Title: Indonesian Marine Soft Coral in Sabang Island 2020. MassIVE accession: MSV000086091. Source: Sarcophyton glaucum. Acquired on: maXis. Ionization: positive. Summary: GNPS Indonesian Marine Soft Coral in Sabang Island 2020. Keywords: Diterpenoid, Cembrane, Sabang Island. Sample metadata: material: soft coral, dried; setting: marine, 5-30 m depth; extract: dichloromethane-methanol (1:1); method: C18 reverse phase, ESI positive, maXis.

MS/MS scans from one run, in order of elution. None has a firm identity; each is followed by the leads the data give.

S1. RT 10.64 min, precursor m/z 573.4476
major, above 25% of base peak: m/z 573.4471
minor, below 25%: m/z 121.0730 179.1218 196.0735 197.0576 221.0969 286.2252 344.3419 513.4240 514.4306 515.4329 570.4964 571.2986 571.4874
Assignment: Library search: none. No formula scored well. Neutral losses: C2H4O2 to 513.4240.

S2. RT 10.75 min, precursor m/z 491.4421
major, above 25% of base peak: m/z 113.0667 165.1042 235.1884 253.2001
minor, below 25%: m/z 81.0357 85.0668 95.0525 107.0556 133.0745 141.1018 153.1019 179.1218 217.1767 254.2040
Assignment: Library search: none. No formula scored well. By mass alone: 153.1019 C8H13N2O+, 141.1018 C7H13N2O+.

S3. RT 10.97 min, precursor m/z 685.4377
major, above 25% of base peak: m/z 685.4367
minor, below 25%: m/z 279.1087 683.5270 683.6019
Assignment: The ion is C42H63NaO4P+. This ion alone may not settle the call.

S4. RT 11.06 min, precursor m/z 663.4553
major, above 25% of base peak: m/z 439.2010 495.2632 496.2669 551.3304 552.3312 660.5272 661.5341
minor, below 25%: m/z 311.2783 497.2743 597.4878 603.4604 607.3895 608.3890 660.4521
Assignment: The ion is C42H64O4P+.

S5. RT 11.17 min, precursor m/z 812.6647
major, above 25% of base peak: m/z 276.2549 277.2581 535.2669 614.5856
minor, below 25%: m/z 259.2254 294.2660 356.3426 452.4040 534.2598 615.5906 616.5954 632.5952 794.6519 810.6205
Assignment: Tentative composition C47H90NO9+.

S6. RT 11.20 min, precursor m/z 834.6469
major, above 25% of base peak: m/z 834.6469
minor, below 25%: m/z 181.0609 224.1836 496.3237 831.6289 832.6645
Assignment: Tentative composition C47H89NNaO9+. This ion alone may not settle the call.

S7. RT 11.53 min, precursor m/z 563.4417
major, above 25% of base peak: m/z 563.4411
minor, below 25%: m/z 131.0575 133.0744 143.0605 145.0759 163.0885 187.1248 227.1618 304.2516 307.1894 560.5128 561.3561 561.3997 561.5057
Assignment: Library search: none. No formula scored well. By mass alone: 143.0605 C9H7N2+.

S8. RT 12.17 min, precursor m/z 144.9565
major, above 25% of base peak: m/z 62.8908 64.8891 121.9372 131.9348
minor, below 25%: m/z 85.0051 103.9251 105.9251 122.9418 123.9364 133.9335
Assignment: Likely inorganic or metal-containing ion.

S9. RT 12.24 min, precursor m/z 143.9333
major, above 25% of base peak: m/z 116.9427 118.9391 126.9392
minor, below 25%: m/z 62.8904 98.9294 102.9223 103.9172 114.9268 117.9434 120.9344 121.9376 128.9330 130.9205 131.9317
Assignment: Likely inorganic or metal-containing ion.

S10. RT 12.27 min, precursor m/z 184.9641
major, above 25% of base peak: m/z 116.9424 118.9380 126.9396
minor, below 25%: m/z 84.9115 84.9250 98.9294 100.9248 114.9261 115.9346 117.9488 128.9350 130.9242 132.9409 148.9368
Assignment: Likely inorganic or metal-containing ion.

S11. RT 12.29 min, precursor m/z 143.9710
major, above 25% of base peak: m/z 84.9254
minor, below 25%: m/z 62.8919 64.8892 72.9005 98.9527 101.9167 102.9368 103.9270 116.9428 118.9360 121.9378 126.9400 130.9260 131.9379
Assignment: Likely inorganic or metal-containing ion.

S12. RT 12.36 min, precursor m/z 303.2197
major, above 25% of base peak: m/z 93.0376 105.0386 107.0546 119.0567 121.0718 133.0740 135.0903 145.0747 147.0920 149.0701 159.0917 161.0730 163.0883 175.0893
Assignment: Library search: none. No formula scored well.

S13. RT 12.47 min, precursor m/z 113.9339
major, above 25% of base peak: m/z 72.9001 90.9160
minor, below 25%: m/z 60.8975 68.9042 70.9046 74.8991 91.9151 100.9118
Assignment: Likely inorganic or metal-containing ion.
